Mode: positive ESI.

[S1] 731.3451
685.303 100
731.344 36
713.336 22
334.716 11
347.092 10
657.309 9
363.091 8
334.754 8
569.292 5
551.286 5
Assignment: Ranked ion formulas (unconfirmed): C42H52ClN2O7+ (61% of fragment height); C43H47N4O7+ (64% of fragment height). Losses from the precursor: H2O to 713.336, C2H6O to 685.303. RT = 392 s

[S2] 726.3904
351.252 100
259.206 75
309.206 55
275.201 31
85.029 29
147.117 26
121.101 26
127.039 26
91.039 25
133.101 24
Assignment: Ranked ion formulas (unconfirmed): C33H60NO16+ (100% of fragment height). Top candidate: [M+NH4]+ of C33H56O16. Under C33H60NO16+: peaks explained: 351.252 C21H35O4+, 309.206 C18H29O4+, 275.201 C18H27O2+, 259.206 C18H27O+, 147.117 C11H15+, 133.101 C10H13+, 127.039 C6H7O3+, 121.101 C9H13+, 91.039 C3H7O3+, 85.029 C4H5O2+. RT = 393 s

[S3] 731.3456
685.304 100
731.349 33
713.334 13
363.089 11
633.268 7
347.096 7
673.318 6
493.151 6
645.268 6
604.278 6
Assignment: Losses from the precursor: H2O to 713.334, C2H6O to 685.304. RT = 393 s

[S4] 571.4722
571.472 100 C37H63O4+ (precursor)
97.102 37 C7H13+
83.086 34 C6H11+
69.071 27 C5H9+
121.101 22 C9H13+
93.070 19 C7H9+
95.086 17 C7H11+
81.070 16 C6H9+
111.117 16 C8H15+
55.055 14 C4H7+
Assignment: Tentative composition C37H63O4+. RT = 394 s

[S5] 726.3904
269.174 100 C15H25O4+
351.253 100 C21H35O4+
259.205 70 C18H27O+
159.117 35 C12H15+
275.201 30 C18H27O2+
177.127 28 C12H17O+
147.117 24 C11H15+
149.132 23 C11H17+
81.070 22 C6H9+
133.101 22 C10H13+
Assignment: Tentative composition C33H60NO16+. RT = 394 s

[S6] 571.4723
571.472 100 C37H63O4+ (precursor)
83.086 39 C6H11+
97.102 28 C7H13+
69.071 27 C5H9+
93.070 26 C7H9+
121.101 24 C9H13+
81.070 23 C6H9+
95.086 20 C7H11+
67.055 16 C5H7+
57.071 15 C4H9+
Assignment: Tentative composition C37H63O4+. RT = 395 s

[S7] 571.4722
571.472 100 C37H63O4+ (precursor)
83.086 34 C6H11+
97.102 30 C7H13+
69.071 30 C5H9+
81.070 22 C6H9+
121.101 21 C9H13+
95.086 19 C7H11+
93.070 18 C7H9+
111.117 16 C8H15+
67.055 15 C5H7+
Assignment: Tentative composition C37H63O4+. RT = 396 s

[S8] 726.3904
351.253 100 C21H35O4+
259.205 84 C18H27O+
269.174 62 C15H25O4+
229.143 41 C12H21O4+
85.029 32 C4H5O2+
91.039 28 C3H7O3+
159.117 25 C12H15+
149.132 25 C11H17+
147.117 23 C11H15+
241.196 23 C18H25+
Assignment: Tentative composition C33H60NO16+. RT = 397 s

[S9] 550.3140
184.073 100 C5H15NO4P+
104.107 55 C5H14NO+
504.272 15 C24H43NO8P+ loss of C2H6O
86.097 8 C5H12N+
516.307 7
486.263 3
83.086 3
Assignment: Likely formula C26H48NO9P ([M+H]+, ion C26H49NO9P+). Likely class: Glycerophospholipids. RT = 399 s

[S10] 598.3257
263.237 100 C18H31O+
245.226 59 C18H29+
337.274 47 C21H37O3+
334.746 14
95.086 14 C7H11+
175.148 13 C13H19+
81.070 12 C6H9+
109.101 12 C8H13+
121.101 10 C9H13+
133.102 10 C10H13+
Assignment: Tentatively the lipid SQMG 18:2 (C27H48O11S, [M+NH4]+). A better scan would help confirm this. RT = 400 s

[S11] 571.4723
571.472 100 C37H63O4+ (precursor)
83.086 35 C6H11+
97.102 33 C7H13+
69.071 30 C5H9+
121.101 27 C9H13+
93.070 23 C7H9+
95.086 20 C7H11+
81.071 19 C6H9+
111.117 17 C8H15+
107.086 16 C8H11+
Assignment: Tentative composition C37H63O4+. RT = 400 s

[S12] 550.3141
184.073 100 C5H15NO4P+
104.107 73 C5H14NO+
423.237 13
86.097 10 C5H12N+
516.308 9
312.121 8 C11H23NO7P+
83.086 7 C6H11+
59.074 6
57.071 5 C4H9+
71.086 5 C5H11+
Assignment: Tentatively the lipid LPC 18:3;O2 (C26H48NO9P, [M+H]+). RT = 401 s

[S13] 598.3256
263.237 100 C18H31O+
245.226 88 C18H29+
337.273 57 C21H37O3+
95.086 18 C7H11+
109.102 18 C8H13+
334.755 14
81.071 12 C6H9+
149.133 11 C11H17+
161.132 11 C12H17+
163.148 11 C12H19+
Assignment: Tentatively the lipid SQMG 18:2 (C27H48O11S, [M+NH4]+). RT = 401 s

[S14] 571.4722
571.472 100 C37H63O4+ (precursor)
97.102 43 C7H13+
83.086 36 C6H11+
69.071 27 C5H9+
95.086 24 C7H11+
81.070 21 C6H9+
121.101 21 C9H13+
93.070 19 C7H9+
111.117 14 C8H15+
57.071 14 C4H9+
Assignment: Tentative composition C37H63O4+. RT = 401 s

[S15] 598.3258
263.237 100 C18H31O+
245.226 73 C18H29+
337.273 48 C21H37O3+
109.101 15 C8H13+
121.102 14 C9H13+
123.117 14 C9H15+
95.086 13 C7H11+
179.179 12 C13H23+
81.071 12 C6H9+
161.133 12 C12H17+
Assignment: Tentatively the lipid SQMG 18:2 (C27H48O11S, [M+NH4]+). RT = 402 s

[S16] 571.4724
571.472 100 C37H63O4+ (precursor)
97.102 38 C7H13+
83.086 37 C6H11+
69.071 31 C5H9+
93.070 25 C7H9+
81.071 23 C6H9+
121.101 19 C9H13+
95.086 19 C7H11+
55.055 16 C4H7+
57.071 15 C4H9+
Assignment: Tentative composition C37H63O4+. RT = 402 s

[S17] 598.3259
263.237 100 C18H31O+
245.226 72 C18H29+
337.274 47 C21H37O3+
95.086 18 C7H11+
81.070 17 C6H9+
109.101 14 C8H13+
165.164 13 C12H21+
123.117 12 C9H15+
163.149 12 C12H19+
149.132 12 C11H17+
Assignment: Tentatively the lipid SQMG 18:2 (C27H48O11S, [M+NH4]+). RT = 403 s

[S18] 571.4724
571.472 100 C37H63O4+ (precursor)
83.086 38 C6H11+
97.102 38 C7H13+
121.101 28 C9H13+
69.071 25 C5H9+
81.070 24 C6H9+
95.086 19 C7H11+
93.070 19 C7H9+
111.117 17 C8H15+
79.055 14 C6H7+
Assignment: Tentative composition C37H63O4+. RT = 404 s

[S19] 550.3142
184.073 100 C5H15NO4P+
104.107 80 C5H14NO+
424.209 12 C18H35NO8P+
516.311 12
86.097 8 C5H12N+
59.074 7
312.121 5 C11H23NO7P+
331.101 5
550.311 5 C26H49NO9P+ (precursor)
532.305 4 C26H47NO8P+ loss of H2O
Assignment: Tentatively the lipid LPC 18:3;O2 (C26H48NO9P, [M+H]+). RT = 404 s

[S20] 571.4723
571.472 100 C37H63O4+ (precursor)
97.102 39 C7H13+
83.086 37 C6H11+
69.071 29 C5H9+
121.101 24 C9H13+
93.070 23 C7H9+
95.086 22 C7H11+
81.070 22 C6H9+
67.055 18 C5H7+
111.117 16 C8H15+
Assignment: Tentative composition C37H63O4+. RT = 405 s

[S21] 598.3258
263.237 100 C18H31O+
245.226 84 C18H29+
337.273 45 C21H37O3+
95.086 24 C7H11+
109.101 21 C8H13+
121.101 18 C9H13+
81.071 18 C6H9+
161.133 14 C12H17+
123.117 12 C9H15+
165.164 12 C12H21+
Assignment: Tentatively the lipid SQMG 18:2 (C27H48O11S, [M+NH4]+). RT = 405 s

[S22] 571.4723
571.471 100 C37H63O4+ (precursor)
83.086 30 C6H11+
97.102 29 C7H13+
69.071 24 C5H9+
121.101 19 C9H13+
81.070 18 C6H9+
95.086 17 C7H11+
67.055 15 C5H7+
93.070 14 C7H9+
107.086 14 C8H11+
Assignment: Tentative composition C37H63O4+. RT = 406 s

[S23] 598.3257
263.237 100 C18H31O+
245.226 73 C18H29+
337.274 48 C21H37O3+
333.205 18
109.101 16 C8H13+
81.071 15 C6H9+
95.086 15 C7H11+
121.101 14 C9H13+
123.117 12 C9H15+
165.164 12 C12H21+
Assignment: Tentatively the lipid SQMG 18:2 (C27H48O11S, [M+NH4]+). A better scan would help confirm this. RT = 407 s

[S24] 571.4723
571.472 100 C37H63O4+ (precursor)
97.102 38 C7H13+
83.086 35 C6H11+
69.071 28 C5H9+
95.086 22 C7H11+
121.101 22 C9H13+
81.070 21 C6H9+
93.070 19 C7H9+
55.055 15 C4H7+
107.086 14 C8H11+
Assignment: Tentative composition C37H63O4+. RT = 407 s

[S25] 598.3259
263.237 100 C18H31O+
245.226 79 C18H29+
337.273 54 C21H37O3+
109.101 20 C8H13+
123.117 19 C9H15+
81.070 18 C6H9+
95.086 18 C7H11+
121.101 13 C9H13+
161.132 13 C12H17+
165.164 11 C12H21+
Assignment: Tentatively the lipid SQMG 18:2 (C27H48O11S, [M+NH4]+). A better scan would help confirm this. RT = 408 s

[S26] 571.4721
571.472 100 C37H63O4+ (precursor)
83.086 35 C6H11+
97.102 33 C7H13+
69.071 31 C5H9+
81.070 23 C6H9+
93.070 22 C7H9+
121.101 21 C9H13+
95.086 20 C7H11+
107.086 16 C8H11+
55.055 16 C4H7+
Assignment: Tentative composition C37H63O4+. RT = 410 s

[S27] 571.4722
571.472 100 C37H63O4+ (precursor)
97.102 34 C7H13+
83.086 33 C6H11+
69.071 25 C5H9+
121.101 22 C9H13+
81.070 21 C6H9+
95.086 19 C7H11+
93.070 19 C7H9+
111.117 15 C8H15+
67.055 15 C5H7+
Assignment: Tentative composition C37H63O4+. RT = 411 s

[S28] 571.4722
571.472 100 C37H63O4+ (precursor)
97.102 34 C7H13+
83.086 30 C6H11+
69.071 25 C5H9+
95.086 20 C7H11+
121.101 19 C9H13+
93.070 18 C7H9+
81.070 18 C6H9+
107.086 14 C8H11+
67.055 14 C5H7+
Assignment: Tentative composition C37H63O4+. RT = 414 s

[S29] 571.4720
571.472 100 C37H63O4+ (precursor)
83.086 32 C6H11+
97.102 32 C7H13+
69.071 29 C5H9+
121.101 26 C9H13+
93.070 23 C7H9+
95.086 22 C7H11+
81.070 20 C6H9+
55.055 16 C4H7+
107.086 15 C8H11+
Assignment: Tentative composition C37H63O4+. RT = 415 s

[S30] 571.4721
571.472 100 C37H63O4+ (precursor)
83.086 35 C6H11+
97.102 35 C7H13+
69.071 26 C5H9+
121.101 21 C9H13+
95.086 21 C7H11+
93.070 21 C7H9+
81.070 20 C6H9+
107.086 15 C8H11+
55.055 15 C4H7+
Assignment: Tentative composition C37H63O4+. RT = 416 s

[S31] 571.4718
571.472 100 C37H63O4+ (precursor)
97.102 35 C7H13+
83.086 33 C6H11+
69.071 30 C5H9+
81.070 23 C6H9+
121.101 21 C9H13+
95.086 20 C7H11+
93.070 20 C7H9+
107.086 15 C8H11+
55.055 15 C4H7+
Assignment: Tentative composition C37H63O4+. RT = 418 s

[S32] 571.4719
571.472 100 C37H63O4+ (precursor)
97.102 36 C7H13+
83.086 31 C6H11+
69.071 26 C5H9+
121.101 21 C9H13+
81.070 19 C6H9+
95.086 19 C7H11+
93.070 18 C7H9+
67.055 15 C5H7+
111.117 13 C8H15+
Assignment: Tentative composition C37H63O4+. RT = 419 s

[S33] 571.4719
571.472 100 C37H63O4+ (precursor)
97.102 37 C7H13+
83.086 36 C6H11+
69.071 31 C5H9+
121.101 22 C9H13+
93.070 21 C7H9+
81.070 20 C6H9+
95.086 19 C7H11+
67.055 17 C5H7+
107.086 16 C8H11+
Assignment: Tentative composition C37H63O4+. RT = 420 s

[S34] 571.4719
571.472 100 C37H63O4+ (precursor)
97.102 36 C7H13+
83.086 34 C6H11+
69.071 27 C5H9+
121.101 22 C9H13+
95.086 21 C7H11+
93.070 21 C7H9+
81.070 21 C6H9+
67.055 15 C5H7+
111.117 14 C8H15+
Assignment: Tentative composition C37H63O4+. RT = 423 s

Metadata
Organism: Helianthus tuberosus
Acquired on: Orbitrap Fusion
Study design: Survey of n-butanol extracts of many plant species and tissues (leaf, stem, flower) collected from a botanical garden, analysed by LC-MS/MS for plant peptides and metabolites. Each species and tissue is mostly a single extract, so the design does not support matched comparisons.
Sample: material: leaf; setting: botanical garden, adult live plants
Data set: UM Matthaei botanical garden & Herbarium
